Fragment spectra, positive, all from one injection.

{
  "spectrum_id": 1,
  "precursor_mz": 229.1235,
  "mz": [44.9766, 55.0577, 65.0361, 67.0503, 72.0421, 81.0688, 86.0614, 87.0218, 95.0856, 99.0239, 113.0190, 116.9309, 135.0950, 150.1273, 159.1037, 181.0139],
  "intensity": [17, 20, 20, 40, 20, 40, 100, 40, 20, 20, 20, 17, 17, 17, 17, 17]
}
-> Ion formula probably C12H21O2S+. Another ion of the same compound would help confirm this. Some main peaks are unassigned, so the spectrum may be mixed.

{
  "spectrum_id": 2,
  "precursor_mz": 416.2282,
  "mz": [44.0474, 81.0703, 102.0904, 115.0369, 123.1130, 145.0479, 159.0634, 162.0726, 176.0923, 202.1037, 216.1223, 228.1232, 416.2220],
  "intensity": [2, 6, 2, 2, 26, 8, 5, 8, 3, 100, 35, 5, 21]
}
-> Likely formula C20H33NO8 ([M+H]+, ion C20H34NO8+). Some main peaks are unassigned, so the spectrum may be mixed.

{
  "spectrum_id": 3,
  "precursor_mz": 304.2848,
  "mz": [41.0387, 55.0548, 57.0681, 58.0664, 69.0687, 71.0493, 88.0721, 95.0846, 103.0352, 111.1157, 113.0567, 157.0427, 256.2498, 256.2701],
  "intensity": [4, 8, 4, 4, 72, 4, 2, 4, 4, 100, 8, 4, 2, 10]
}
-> Likely formula C17H34O3 ([M+NH4]+, ion C17H38NO3+). (p = 0.85).
Peaks: 55.0548 C4H7+ | 69.0687 C5H9+ | 111.1157 C8H15+
